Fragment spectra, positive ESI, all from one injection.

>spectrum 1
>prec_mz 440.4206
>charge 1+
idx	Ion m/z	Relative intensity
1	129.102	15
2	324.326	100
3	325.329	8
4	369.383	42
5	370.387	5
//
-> Formula candidates: C26H54N3O2+ (84% of fragment height). If right, neutral C26H53N3O2, [M+H]+. If C26H54N3O2+: assigned ions: 369.383 C23H49N2O+, 324.326 C21H42NO+, 129.102 C6H13N2O+. Retention time: 45.0 min.

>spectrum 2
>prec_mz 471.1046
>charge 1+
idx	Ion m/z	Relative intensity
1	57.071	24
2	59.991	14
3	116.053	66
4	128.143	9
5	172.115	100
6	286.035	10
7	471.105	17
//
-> Probably not a sample metabolite as such: aluminium adduct ion, AlC17H25O12Na+. Estimated probability 0.61. Retention time: 42.2 min.

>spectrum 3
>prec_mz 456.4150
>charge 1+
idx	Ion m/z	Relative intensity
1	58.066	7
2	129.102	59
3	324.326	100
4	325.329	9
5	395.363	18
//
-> Fragments with one fitting formula: 58.066 C3H8N+. Formula candidates: C26H54N3O3+ (79% of fragment height). Retention time: 37.8 min.

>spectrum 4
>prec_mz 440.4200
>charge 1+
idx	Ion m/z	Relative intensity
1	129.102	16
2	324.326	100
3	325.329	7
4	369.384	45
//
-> Formula candidates: C26H54N3O2+ (85% of fragment height). If right, neutral C26H53N3O2, [M+H]+. If C26H54N3O2+: main product ions: 369.384 C23H49N2O+, 324.326 C21H42NO+, 129.102 C6H13N2O+. Retention time: 38.0 min.

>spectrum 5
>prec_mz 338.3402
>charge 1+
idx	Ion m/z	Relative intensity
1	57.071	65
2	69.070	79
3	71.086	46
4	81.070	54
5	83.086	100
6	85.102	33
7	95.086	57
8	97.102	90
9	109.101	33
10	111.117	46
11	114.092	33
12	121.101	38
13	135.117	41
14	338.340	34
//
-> Ion C22H44NO+, likely [M+H]+ of C22H43NO; structure open. Likely class: Fatty Acyls. Estimated probability 0.95. Retention time: 44.0 min.
Annotated peaks: m/z 338.340 C22H44NO+ precursor | m/z 135.117 C10H15+ | m/z 121.101 C9H13+ | m/z 114.092 C6H12NO+ | m/z 111.117 C8H15+ | m/z 109.101 C8H13+ | m/z 97.102 C7H13+ | m/z 95.086 C7H11+ | m/z 85.102 C6H13+ | m/z 83.086 C6H11+ | m/z 81.070 C6H9+ | m/z 71.086 C5H11+ | m/z 69.070 C5H9+ | m/z 57.071 C4H9+

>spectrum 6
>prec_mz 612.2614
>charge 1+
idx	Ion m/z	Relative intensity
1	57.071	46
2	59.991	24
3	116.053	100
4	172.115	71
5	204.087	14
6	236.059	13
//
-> Formula candidates: C33H42NO8S+ (94% of fragment height). If right, neutral C33H41NO8S, [M+H]+. If C33H42NO8S+: peaks explained: 236.059 C8H14NO5S+, 204.087 C8H14NO5+, 172.115 C9H18NS+, 116.053 C5H10NS+, 59.991 CH2NS+, 57.071 C4H9+. Retention time: 38.9 min.

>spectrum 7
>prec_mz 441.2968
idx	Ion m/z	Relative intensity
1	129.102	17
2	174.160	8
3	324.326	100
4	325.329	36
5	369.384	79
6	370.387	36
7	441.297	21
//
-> Fragments with one fitting formula: 174.160 C8H20N3O+, 129.102 C6H13N2O+. Retention time: 43.5 min.

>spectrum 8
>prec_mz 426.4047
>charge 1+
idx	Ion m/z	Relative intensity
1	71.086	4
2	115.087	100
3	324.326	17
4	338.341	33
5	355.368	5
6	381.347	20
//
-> Fragments with one fitting formula: 115.087 C5H11N2O+. Formula candidates: C25H52N3O2+ (91% of fragment height). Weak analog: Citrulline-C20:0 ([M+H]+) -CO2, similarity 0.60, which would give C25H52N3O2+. Retention time: 40.0 min.

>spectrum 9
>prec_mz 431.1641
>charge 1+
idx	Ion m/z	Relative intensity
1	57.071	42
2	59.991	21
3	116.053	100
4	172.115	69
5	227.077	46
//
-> Fragments with one fitting formula: 57.071 C4H9+. Formula candidates: C22H27N2O5S+ (82% of fragment height). Retention time: 39.1 min.

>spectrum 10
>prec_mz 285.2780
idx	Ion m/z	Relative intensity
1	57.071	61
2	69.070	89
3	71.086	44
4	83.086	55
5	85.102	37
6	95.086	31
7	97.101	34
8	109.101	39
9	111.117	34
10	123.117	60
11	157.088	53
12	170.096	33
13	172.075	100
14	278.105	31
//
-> Fragments with one fitting formula: 111.117 C8H15+, 97.101 C7H13+, 85.102 C6H13+, 83.086 C6H11+, 71.086 C5H11+, 69.070 C5H9+, 57.071 C4H9+. Retention time: 35.4 min.

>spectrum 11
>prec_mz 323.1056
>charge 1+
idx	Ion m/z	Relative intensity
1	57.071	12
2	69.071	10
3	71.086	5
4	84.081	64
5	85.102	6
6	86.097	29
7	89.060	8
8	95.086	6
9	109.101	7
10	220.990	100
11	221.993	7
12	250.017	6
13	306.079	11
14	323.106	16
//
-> Tentative composition C15H19N2O4S+. A better scan would help confirm this. Estimated probability 0.69. Retention time: 35.5 min.
Annotated peaks: m/z 323.106 C15H19N2O4S+ precursor | m/z 250.017 C11H8NO4S+ loss of C4H11N | m/z 109.101 C8H13+ | m/z 95.086 C7H11+ | m/z 86.097 C5H12N+ | m/z 85.102 C6H13+ | m/z 84.081 C5H10N+ | m/z 71.086 C5H11+ | m/z 69.071 C5H9+ | m/z 57.071 C4H9+

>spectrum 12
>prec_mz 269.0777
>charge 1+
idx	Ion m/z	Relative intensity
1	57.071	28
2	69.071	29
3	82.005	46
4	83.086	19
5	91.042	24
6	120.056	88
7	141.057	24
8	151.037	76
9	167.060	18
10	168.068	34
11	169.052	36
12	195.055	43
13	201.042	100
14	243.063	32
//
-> Probably not a sample metabolite as such: calcium adduct ion, CaC8H18N2O4Na+. Estimated probability 0.54. Retention time: 35.5 min.

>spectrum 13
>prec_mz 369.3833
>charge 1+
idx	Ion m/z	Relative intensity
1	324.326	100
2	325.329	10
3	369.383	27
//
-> [M+H]+ of C23H48N2O; probably Stearamidopropyl dimethylamine, CCCCCCCCCCCCCCCCCC(=O)NCCCN(C)C or a near isomer. Estimated probability 0.78. Retention time: 38.7 min.
Annotated peaks: m/z 369.383 C23H49N2O+ precursor | m/z 324.326 C21H42NO+ loss of C2H7N
Structure candidates for C23H48N2O [M+H]+, most likely first: 0.78 Stearamidopropyl dimethylamine, CCCCCCCCCCCCCCCCCC(=O)NCCCN(C)C | 0.03 N-[3-(dimethylamino)propyl]-16-methylheptadecanamide, CC(C)CCCCCCCCCCCCCCC(=O)NCCCN(C)C | 0.19 not listed

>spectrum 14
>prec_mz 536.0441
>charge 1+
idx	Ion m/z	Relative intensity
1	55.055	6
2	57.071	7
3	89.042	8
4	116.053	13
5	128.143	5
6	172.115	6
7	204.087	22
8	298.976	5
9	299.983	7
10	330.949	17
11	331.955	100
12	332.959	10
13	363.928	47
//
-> Fragments with one fitting formula: 57.071 C4H9+, 55.055 C4H7+. Retention time: 40.5 min.

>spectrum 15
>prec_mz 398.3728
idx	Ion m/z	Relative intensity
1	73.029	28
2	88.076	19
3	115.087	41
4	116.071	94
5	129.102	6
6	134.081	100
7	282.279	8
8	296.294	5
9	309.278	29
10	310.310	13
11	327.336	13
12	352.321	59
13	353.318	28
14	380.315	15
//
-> Losses from the precursor: C2H7N to 353.318. Fragments with one fitting formula: 134.081 C5H12NO3+, 116.071 C5H10NO2+, 115.087 C5H11N2O+, 88.076 C4H10NO+, 73.029 C3H5O2+. Retention time: 37.1 min.

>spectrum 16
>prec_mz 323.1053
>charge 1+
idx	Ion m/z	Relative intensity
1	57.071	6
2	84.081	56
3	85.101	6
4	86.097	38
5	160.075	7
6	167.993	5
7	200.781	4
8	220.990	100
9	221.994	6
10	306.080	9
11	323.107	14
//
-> Tentative composition C15H19N2O4S+. Estimated probability 0.71. Retention time: 42.8 min.
Annotated peaks: m/z 323.107 C15H19N2O4S+ precursor | m/z 306.080 C15H16NO4S+ loss of NH3 | m/z 86.097 C5H12N+ | m/z 85.101 C6H13+ | m/z 84.081 C5H10N+ | m/z 57.071 C4H9+

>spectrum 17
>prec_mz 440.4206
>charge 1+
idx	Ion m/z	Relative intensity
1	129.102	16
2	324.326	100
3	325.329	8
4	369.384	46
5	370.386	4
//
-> Formula candidates: C26H54N3O2+ (81% of fragment height). If right, neutral C26H53N3O2, [M+H]+. If C26H54N3O2+: assigned ions: 369.384 C23H49N2O+, 324.326 C21H42NO+, 129.102 C6H13N2O+. Retention time: 43.3 min.

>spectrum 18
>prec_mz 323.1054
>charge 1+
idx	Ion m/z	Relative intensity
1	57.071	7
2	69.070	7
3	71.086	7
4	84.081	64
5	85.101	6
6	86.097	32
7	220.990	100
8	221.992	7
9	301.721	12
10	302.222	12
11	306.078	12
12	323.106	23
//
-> Formula candidates: C15H19N2O4S+ (66% of fragment height); C18H16ClN4+ (68% of fragment height). If right, neutral C15H18N2O4S, [M+H]+. If C15H19N2O4S+: fragment formulas: 86.097 C5H12N+, 85.101 C6H13+, 84.081 C5H10N+, 71.086 C5H11+, 69.070 C5H9+, 57.071 C4H9+. Retention time: 40.2 min.

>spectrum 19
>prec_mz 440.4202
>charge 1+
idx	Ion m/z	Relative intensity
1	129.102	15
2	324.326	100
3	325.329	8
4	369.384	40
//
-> Formula candidates: C26H54N3O2+ (84% of fragment height). If right, neutral C26H53N3O2, [M+H]+. If C26H54N3O2+: assigned ions: 369.384 C23H49N2O+, 324.326 C21H42NO+, 129.102 C6H13N2O+. Retention time: 41.6 min.

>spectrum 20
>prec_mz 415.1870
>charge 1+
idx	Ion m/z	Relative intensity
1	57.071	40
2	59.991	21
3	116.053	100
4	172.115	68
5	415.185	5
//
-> Ion C18H36N2NaOS3+, likely [M+Na]+ of C18H36N2OS3; structure open. This ion alone may not settle the call. Estimated probability 0.83. Retention time: 38.2 min.
Annotated peaks: m/z 415.185 C18H36N2NaOS3+ precursor | m/z 172.115 C9H18NS+ | m/z 116.053 C5H10NS+ | m/z 59.991 CH2NS+ | m/z 57.071 C4H9+

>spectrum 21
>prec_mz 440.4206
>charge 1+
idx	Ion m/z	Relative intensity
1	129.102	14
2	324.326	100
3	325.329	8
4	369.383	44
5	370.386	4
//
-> Formula candidates: C26H54N3O2+ (84% of fragment height). If right, neutral C26H53N3O2, [M+H]+. If C26H54N3O2+: main product ions: 369.383 C23H49N2O+, 324.326 C21H42NO+, 129.102 C6H13N2O+. Retention time: 42.2 min.

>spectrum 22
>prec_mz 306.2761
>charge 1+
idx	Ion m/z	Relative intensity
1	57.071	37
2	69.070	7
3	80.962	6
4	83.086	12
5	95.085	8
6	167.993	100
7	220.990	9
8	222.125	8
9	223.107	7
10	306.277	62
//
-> Fragments with one fitting formula: 95.085 C7H11+, 83.086 C6H11+, 69.070 C5H9+, 57.071 C4H9+. Retention time: 40.1 min.

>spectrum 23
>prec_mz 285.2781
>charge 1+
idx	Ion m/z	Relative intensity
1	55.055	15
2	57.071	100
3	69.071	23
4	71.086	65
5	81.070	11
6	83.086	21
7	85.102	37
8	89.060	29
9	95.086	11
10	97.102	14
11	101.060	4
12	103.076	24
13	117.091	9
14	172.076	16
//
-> Tentatively stearic acid, CCCCCCCCCCCCCCCCCC(=O)O or a related isomer (C18H36O2, [M+H]+). Likely class: Fatty Acyls. Estimated probability 0.52. Retention time: 42.6 min.
Annotated peaks: m/z 117.091 C6H13O2+ | m/z 103.076 C5H11O2+ | m/z 101.060 C5H9O2+ | m/z 97.102 C7H13+ | m/z 95.086 C7H11+ | m/z 85.102 C6H13+ | m/z 83.086 C6H11+ | m/z 81.070 C6H9+ | m/z 71.086 C5H11+ | m/z 69.071 C5H9+ | m/z 57.071 C4H9+ | m/z 55.055 C4H7+
Structure candidates for C18H36O2 [M+H]+, most likely first: 0.52 stearic acid, CCCCCCCCCCCCCCCCCC(=O)O | 0.06 ethyl hexadecanoate, CCCCCCCCCCCCCCCC(=O)OCC | 0.42 not listed

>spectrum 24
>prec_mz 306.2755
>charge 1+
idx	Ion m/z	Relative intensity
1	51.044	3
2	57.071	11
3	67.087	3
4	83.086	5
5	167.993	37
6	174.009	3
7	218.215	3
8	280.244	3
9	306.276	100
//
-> Fragments with one fitting formula: 83.086 C6H11+, 57.071 C4H9+. Retention time: 39.5 min.

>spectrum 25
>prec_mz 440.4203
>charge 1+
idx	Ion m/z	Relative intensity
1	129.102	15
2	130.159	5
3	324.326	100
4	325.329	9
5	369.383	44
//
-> Formula candidates: C26H54N3O2+ (85% of fragment height). If right, neutral C26H53N3O2, [M+H]+. If C26H54N3O2+: main product ions: 369.383 C23H49N2O+, 324.326 C21H42NO+, 130.159 C8H20N+, 129.102 C6H13N2O+. Retention time: 44.2 min.

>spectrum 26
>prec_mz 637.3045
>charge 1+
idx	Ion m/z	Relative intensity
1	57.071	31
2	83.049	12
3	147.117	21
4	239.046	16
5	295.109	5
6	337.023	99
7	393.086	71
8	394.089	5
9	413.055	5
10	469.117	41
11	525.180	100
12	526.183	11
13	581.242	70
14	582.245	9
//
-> Tentative composition C33H51O8P2+. Estimated probability 0.58. Retention time: 35.7 min.
Annotated peaks: m/z 581.242 C29H43O8P2+ loss of C4H8 | m/z 525.180 C25H35O8P2+ | m/z 469.117 C21H27O8P2+ | m/z 413.055 C17H19O8P2+ | m/z 393.086 C15H23O8P2+ | m/z 337.023 C11H15O8P2+ | m/z 295.109 C8H25O7P2+ | m/z 239.046 C11H12O4P+ | m/z 147.117 C11H15+ | m/z 83.049 C5H7O+ | m/z 57.071 C4H9+
Structure candidates for C33H50O8P2 [M+H]+, most likely first: 0.31 CC(C)(C)c1ccc(OP2(=O)OCC3(CO2)COP(=O)(Oc2ccc(C(C)(C)C)cc2C(C)(C)C)OC3)c(C(C)(C)C)c1 | 0.69 not listed

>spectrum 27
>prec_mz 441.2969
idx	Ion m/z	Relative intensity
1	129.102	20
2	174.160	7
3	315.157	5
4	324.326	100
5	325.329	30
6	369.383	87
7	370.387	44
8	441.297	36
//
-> Fragments with one fitting formula: 174.160 C8H20N3O+, 129.102 C6H13N2O+. Retention time: 43.0 min.

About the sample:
Source given for the study: environmental samples
Study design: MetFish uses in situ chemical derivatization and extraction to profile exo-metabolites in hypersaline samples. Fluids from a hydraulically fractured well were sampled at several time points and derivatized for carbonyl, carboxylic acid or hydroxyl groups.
Sample metadata: method: carboxylic derivatization
Dataset: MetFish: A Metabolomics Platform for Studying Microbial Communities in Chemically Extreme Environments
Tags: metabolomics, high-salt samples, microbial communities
